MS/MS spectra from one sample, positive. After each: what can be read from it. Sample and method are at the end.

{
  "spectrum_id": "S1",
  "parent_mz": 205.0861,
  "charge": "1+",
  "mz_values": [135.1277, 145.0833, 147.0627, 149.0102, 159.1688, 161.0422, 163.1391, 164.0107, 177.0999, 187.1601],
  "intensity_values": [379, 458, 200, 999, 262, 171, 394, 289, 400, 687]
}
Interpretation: Tentative composition C12H13O3+. A better scan would help confirm this. Some main peaks are unassigned, so the spectrum may be mixed. RT 781 s.

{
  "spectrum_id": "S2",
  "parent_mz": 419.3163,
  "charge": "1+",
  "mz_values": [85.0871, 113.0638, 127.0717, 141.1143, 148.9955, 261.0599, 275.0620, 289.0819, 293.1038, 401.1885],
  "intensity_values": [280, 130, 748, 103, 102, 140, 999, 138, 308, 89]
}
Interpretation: Ion formula C26H43O4+; adduct and structure open. A better scan would help confirm this. Some main peaks are unassigned, so the spectrum may be mixed. RT 795 s.

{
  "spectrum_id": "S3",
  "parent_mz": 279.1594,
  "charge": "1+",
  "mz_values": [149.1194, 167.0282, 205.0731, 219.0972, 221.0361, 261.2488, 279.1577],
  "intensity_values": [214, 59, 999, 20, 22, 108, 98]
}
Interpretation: Tentative composition C16H23O4+. A better scan would help confirm this. Some main peaks are unassigned, so the spectrum may be mixed. RT 790 s.

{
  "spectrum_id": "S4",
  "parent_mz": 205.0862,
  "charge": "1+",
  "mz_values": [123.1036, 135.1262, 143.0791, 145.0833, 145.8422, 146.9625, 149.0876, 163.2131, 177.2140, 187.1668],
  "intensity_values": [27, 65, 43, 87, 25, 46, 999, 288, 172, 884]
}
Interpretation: Tentative composition C12H13O3+. A better scan would help confirm this. Some main peaks are unassigned, so the spectrum may be mixed. RT 798 s.

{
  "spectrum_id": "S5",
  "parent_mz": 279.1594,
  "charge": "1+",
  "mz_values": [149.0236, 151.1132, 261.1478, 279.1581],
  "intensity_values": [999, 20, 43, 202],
  "assignment": ["C8H5O3+", "", "C16H21O3+ (H2O lost)", "C16H23O4+ (precursor)"]
}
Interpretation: C16H23O4+; most likely C16H22O4 as [M+H]+. No structure assigned. Class: Benzene and substituted derivatives. RT 789 s.
Candidates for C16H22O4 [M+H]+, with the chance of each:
Dibutyl phthalate, CCCCOC(=O)c1ccccc1C(=O)OCCCC (0.30)
MEHP, CCCCC(CC)COC(=O)c1ccccc1C(=O)O (0.17)
Diisobutyl phthalate, CC(C)COC(=O)c1ccccc1C(=O)OCC(C)C (0.13)
Octyl hydrogen phthalate, CCCCCCCCOC(=O)c1ccccc1C(=O)O (0.06)
something else (0.34)

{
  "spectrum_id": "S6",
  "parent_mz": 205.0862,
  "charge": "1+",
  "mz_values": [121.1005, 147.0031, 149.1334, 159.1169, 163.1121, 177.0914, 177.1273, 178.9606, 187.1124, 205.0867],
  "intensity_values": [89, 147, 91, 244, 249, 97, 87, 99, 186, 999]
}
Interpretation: Tentative composition C12H13O3+. A better scan would help confirm this. RT 797 s.

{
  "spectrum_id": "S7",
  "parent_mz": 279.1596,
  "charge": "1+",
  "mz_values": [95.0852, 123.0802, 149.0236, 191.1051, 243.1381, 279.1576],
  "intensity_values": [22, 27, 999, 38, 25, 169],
  "assignment": ["", "", "C8H5O3+", "", "", "C16H23O4+ (precursor)"]
}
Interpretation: C16H23O4+; most likely C16H22O4 as [M+H]+. No structure assigned. Class: Benzene and substituted derivatives. RT 800 s.
Candidates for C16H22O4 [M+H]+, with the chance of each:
Dibutyl phthalate, CCCCOC(=O)c1ccccc1C(=O)OCCCC (0.30)
Diisobutyl phthalate, CC(C)COC(=O)c1ccccc1C(=O)OCC(C)C (0.11)
MEHP, CCCCC(CC)COC(=O)c1ccccc1C(=O)O (0.07)
Octyl hydrogen phthalate, CCCCCCCCOC(=O)c1ccccc1C(=O)O (0.05)
something else (0.47)

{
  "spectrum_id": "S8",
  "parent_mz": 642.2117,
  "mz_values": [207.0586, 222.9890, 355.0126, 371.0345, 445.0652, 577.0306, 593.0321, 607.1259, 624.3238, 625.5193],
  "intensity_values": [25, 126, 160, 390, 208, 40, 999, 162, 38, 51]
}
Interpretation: Likely siloxane background ion. A better scan would help confirm this. RT 780 s.

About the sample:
Instrument: LTQ Velos ETD
Run type: blank
Method: lipidomics LC-MS/MS positive mode
Title: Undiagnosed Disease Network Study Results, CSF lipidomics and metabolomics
